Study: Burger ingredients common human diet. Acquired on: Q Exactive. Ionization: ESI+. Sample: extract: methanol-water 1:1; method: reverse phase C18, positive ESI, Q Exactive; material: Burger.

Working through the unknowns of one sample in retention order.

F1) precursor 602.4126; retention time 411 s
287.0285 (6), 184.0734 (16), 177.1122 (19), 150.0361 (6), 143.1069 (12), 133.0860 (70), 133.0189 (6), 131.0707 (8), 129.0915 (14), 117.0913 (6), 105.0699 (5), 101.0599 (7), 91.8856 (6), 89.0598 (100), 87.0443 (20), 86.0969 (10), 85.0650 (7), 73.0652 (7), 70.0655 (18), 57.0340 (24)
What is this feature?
Small ions: 133.0860 C6H13O3+, 89.0598 C4H9O2+, 87.0443 C4H7O2+, 70.0655 C4H8N+, 57.0340 C3H5O+. Candidate ion formulas, none certain: C28H60NO12+ (90% of fragment height).

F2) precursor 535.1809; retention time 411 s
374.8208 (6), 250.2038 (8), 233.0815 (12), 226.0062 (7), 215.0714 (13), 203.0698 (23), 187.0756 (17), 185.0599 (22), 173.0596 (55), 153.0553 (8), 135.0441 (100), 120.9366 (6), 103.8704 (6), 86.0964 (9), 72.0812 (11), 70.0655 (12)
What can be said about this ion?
Small ions: 153.0553 C8H9O3+, 86.0964 C5H12N+, 72.0812 C4H10N+, 70.0655 C4H8N+. Candidate ion formulas, none certain: C18H35N2O14S+ (88% of fragment height).

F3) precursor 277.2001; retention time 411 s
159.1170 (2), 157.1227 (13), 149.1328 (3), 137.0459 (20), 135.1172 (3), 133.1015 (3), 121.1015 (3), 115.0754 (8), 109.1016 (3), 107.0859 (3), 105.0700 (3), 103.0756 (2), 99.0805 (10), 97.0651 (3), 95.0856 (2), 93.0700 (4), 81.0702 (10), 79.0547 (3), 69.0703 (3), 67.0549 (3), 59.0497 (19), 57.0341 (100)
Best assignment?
Best ion formula, uncertain: C14H29O5+.
Possible structures for C14H28O5 [M+H]+ (probability): C=CCOCC(C)OCC(C)OCC(C)OCCO (in silico) 0.12 | something else 0.88

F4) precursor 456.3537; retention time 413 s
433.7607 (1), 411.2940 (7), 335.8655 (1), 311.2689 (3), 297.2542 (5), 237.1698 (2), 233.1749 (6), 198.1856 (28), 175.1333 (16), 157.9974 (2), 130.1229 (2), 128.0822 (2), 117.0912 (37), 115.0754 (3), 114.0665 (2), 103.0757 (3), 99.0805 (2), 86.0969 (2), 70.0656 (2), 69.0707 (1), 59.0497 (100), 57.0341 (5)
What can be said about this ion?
Best ion formula, uncertain: C22H50NO8+. Likely class: Organooxygen compounds.

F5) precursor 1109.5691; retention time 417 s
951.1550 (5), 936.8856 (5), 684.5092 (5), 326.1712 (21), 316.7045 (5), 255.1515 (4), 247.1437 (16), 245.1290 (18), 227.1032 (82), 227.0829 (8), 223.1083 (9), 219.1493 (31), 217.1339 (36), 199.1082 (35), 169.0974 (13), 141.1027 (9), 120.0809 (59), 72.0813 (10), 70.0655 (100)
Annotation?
[M+H]+ of C57H76N10O13; a weak lead is CC(NC(=O)C(NC(=O)C(N)Cc1ccccc1)C(C)C)C(=O)N1CCCC1C(=O)NC(Cc1ccccc1)C(=O)N1CCCC1C(=O)NC(CCC(=O)O)C(=O)NC(C(=O)NC(Cc1ccccc1)C(=O)NCC(=O)O)C(C)C or something close to it.
Possible structures for C57H76N10O13 [M+H]+ (probability): CC(NC(=O)C(NC(=O)C(N)Cc1ccccc1)C(C)C)C(=O)N1CCCC1C(=O)NC(Cc1ccccc1)C(=O)N1CCCC1C(=O)NC(CCC(=O)O)C(=O)NC(C(=O)NC(Cc1ccccc1)C(=O)NCC(=O)O)C(C)C 0.22 | something else 0.78

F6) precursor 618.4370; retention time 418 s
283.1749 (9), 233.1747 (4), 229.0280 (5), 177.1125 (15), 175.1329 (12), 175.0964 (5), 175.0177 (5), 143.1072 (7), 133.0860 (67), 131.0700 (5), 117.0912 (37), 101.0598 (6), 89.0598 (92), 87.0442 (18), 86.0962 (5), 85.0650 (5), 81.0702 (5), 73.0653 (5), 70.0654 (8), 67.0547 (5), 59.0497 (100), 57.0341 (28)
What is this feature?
Small ions: 133.0860 C6H13O3+, 117.0912 C6H13O2+, 89.0598 C4H9O2+, 59.0497 C3H7O+, 57.0341 C3H5O+.

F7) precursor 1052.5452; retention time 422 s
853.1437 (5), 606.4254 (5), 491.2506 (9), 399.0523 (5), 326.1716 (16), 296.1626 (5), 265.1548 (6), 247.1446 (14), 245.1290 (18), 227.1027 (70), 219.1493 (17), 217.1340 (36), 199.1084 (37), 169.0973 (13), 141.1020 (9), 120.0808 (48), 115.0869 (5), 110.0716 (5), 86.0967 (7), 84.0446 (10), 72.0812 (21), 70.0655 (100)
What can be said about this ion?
[M+H]+ of C55H73N9O12; a weak lead is CC(NC(=O)C(NC(=O)C(N)Cc1ccccc1)C(C)C)C(=O)N1CCCC1C(=O)NC(Cc1ccccc1)C(=O)N1CCCC1C(=O)NC(CCC(=O)O)C(=O)NC(C(=O)NC(Cc1ccccc1)C(=O)O)C(C)C or something close to it. Likely class: Carboxylic acids and derivatives.
Possible structures for C55H73N9O12 [M+H]+ (probability): CC(NC(=O)C(NC(=O)C(N)Cc1ccccc1)C(C)C)C(=O)N1CCCC1C(=O)NC(Cc1ccccc1)C(=O)N1CCCC1C(=O)NC(CCC(=O)O)C(=O)NC(C(=O)NC(Cc1ccccc1)C(=O)O)C(C)C 0.63 | something else 0.37

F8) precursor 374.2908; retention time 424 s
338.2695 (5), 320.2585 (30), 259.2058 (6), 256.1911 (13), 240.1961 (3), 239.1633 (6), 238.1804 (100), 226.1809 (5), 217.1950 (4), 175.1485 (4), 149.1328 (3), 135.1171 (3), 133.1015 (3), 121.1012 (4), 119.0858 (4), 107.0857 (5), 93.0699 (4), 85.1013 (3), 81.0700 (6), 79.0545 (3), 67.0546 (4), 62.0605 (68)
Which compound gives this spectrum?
Losses from the precursor: 3 H2O to 320.2585. Composition C20H40NO5+; not identified further. Likely class: Organonitrogen compounds.

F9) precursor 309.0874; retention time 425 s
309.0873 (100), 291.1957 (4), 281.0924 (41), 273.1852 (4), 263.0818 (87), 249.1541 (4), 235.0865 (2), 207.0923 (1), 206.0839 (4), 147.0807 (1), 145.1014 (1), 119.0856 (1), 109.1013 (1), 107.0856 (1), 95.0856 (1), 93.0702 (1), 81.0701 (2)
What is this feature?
Losses from the precursor: CO to 281.0924, CH2O2 to 263.0818. [M+H]+ of C17H12N2O4, probably Flazin, O=C(O)c1cc2c([nH]c3ccccc32)c(-c2ccc(CO)o2)n1.
Possible structures for C17H12N2O4 [M+H]+ (probability): Flazin, O=C(O)c1cc2c([nH]c3ccccc32)c(-c2ccc(CO)o2)n1 0.76 | something else 0.24

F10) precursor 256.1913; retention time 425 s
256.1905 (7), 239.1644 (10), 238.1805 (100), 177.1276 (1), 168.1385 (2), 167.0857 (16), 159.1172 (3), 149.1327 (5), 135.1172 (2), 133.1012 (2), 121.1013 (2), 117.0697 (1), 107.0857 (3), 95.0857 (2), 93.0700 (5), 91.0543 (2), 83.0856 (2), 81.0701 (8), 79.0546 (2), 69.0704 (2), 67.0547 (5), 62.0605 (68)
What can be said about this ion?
Losses from the precursor: NH3 to 239.1644, H2O to 238.1805. Tentatively the lipid NAE 12:2;O (C14H25NO3, [M+H]+).

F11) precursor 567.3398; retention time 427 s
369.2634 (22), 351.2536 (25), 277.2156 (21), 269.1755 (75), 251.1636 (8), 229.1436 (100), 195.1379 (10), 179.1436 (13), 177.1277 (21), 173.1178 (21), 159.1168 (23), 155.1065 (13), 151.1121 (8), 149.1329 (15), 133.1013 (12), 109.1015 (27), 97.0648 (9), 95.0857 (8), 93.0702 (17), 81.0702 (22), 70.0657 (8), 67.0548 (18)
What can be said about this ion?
Small ions: 173.1178 C9H17O3+, 159.1168 C12H15+, 109.1015 C8H13+, 81.0702 C6H9+, 67.0548 C5H7+. Candidate ion formulas, none certain: C28H47N4O8+ (100% of fragment height).

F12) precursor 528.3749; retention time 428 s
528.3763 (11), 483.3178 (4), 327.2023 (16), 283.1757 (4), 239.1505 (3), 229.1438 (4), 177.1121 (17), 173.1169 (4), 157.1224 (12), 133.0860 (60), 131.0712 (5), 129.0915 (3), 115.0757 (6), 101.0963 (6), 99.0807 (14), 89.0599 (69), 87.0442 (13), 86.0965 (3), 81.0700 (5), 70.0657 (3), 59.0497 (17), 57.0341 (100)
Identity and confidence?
Likely formula C25H50O10 ([M+NH4]+, ion C25H54NO10+). Likely class: Organooxygen compounds.
Possible structures for C25H50O10 [M+NH4]+ (probability): C=CCOCC(C)OCC(C)OCC(C)OCC(C)OCCOCCOCCOCCOCCO (in silico) 0.18 | something else 0.82

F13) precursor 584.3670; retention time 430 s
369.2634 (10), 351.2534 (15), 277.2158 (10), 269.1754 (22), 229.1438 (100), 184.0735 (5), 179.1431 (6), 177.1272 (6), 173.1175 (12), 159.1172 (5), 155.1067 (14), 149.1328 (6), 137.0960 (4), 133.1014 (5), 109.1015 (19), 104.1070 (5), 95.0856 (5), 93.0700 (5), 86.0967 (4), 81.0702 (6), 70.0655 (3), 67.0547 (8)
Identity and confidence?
Small ions: 173.1175 C9H17O3+, 155.1067 C9H15O2+, 149.1328 C11H17+, 109.1015 C8H13+, 67.0547 C5H7+.

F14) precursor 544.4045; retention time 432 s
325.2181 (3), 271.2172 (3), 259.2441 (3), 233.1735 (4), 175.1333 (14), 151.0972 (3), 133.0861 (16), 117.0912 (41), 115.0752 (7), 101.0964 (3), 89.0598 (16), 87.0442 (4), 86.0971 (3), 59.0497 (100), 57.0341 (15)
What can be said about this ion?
Likely formula C26H54O10 ([M+NH4]+, ion C26H58NO10+).
Possible structures for C26H54O10 [M+NH4]+ (probability): CC(O)COC(C)COC(C)COC(C)COC(C)COC(C)COC(C)COC(C)COCCO (in silico) 0.13 | CC(CO)OCC(C)OCC(C)OCC(C)OCC(C)OCC(C)OCC(C)OCC(C)OCCO (in silico) 0.07 | something else 0.80

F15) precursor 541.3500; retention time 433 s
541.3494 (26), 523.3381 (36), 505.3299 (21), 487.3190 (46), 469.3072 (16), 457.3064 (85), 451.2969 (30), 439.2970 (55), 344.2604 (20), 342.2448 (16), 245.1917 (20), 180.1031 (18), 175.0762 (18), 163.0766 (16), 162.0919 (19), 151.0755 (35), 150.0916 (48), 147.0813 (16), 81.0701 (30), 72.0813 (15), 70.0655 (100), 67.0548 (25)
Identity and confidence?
Losses from the precursor: H2O to 523.3381, 2 H2O to 505.3299, 3 H2O to 487.3190. Best ion formula, uncertain: C28H49N2O8+.

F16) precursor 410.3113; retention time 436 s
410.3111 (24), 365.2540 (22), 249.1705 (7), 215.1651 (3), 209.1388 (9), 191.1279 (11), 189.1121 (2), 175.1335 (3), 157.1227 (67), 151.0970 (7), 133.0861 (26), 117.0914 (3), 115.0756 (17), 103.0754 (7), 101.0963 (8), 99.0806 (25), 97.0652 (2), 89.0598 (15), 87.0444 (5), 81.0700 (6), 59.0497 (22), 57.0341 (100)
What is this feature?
Losses from the precursor: C2H7N to 365.2540. Small ions: 157.1227 C9H17O2+, 133.0861 C6H13O3+, 99.0806 C6H11O+, 59.0497 C3H7O+, 57.0341 C3H5O+. Candidate ion formulas, none certain: C20H44NO7+ (100% of fragment height).

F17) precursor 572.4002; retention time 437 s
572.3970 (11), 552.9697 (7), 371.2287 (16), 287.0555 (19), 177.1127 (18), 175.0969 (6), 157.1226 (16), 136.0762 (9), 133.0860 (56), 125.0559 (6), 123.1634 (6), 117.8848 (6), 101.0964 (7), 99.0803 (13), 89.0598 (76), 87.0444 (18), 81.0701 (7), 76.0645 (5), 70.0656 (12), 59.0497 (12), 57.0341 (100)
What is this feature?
Likely formula C27H54O11 ([M+NH4]+, ion C27H58NO11+). Likely class: Organooxygen compounds.
Possible structures for C27H54O11 [M+NH4]+ (probability): C=CCOCC(C)OCC(C)OCC(C)OCC(C)OCCOCCOCCOCCOCCOCCO (in silico) 0.18 | something else 0.82

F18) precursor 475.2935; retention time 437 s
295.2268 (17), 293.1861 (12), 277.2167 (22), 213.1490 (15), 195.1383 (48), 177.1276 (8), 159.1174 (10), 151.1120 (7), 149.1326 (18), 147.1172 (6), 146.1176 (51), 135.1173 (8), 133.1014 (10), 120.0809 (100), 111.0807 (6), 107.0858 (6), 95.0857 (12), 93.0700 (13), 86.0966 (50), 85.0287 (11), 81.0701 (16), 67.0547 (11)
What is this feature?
Small ions: 149.1326 C11H17+, 146.1176 C7H16NO2+, 120.0809 C8H10N+, 86.0966 C5H12N+, 81.0701 C6H9+.

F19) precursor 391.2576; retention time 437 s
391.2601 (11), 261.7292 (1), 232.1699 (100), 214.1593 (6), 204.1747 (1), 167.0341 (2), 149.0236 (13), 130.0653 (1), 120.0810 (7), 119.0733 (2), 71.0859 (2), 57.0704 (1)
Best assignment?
Best ion formula, uncertain: C22H35N2O4+.

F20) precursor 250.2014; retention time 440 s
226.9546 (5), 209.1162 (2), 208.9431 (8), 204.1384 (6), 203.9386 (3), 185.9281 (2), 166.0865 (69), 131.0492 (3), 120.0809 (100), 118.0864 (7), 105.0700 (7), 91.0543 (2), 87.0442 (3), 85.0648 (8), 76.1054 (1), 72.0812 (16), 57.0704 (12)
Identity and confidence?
Reads as inorganic or metal-containing ion. A better scan would help confirm this.

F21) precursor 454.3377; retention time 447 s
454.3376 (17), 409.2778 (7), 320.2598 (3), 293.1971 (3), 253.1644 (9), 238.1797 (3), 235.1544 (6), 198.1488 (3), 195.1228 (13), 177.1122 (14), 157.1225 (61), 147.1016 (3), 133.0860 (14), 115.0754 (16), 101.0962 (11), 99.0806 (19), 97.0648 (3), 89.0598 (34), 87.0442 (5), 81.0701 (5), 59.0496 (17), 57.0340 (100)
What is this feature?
Likely formula C22H44O8 ([M+NH4]+, ion C22H48NO8+).

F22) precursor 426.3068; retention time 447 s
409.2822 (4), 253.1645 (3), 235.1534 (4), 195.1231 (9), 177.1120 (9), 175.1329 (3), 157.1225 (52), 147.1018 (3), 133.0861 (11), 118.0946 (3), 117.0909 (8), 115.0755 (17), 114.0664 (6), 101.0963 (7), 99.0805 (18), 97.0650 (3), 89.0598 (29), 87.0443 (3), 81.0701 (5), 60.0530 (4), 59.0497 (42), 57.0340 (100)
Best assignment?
Likely formula C20H40O8 ([M+NH4]+, ion C20H44NO8+). Likely class: Organooxygen compounds.
Possible structures for C20H40O8 [M+NH4]+ (probability): C=CCOCC(C)OCC(C)OCC(C)OCCOCCOCCOCCO (in silico) 0.18 | something else 0.82
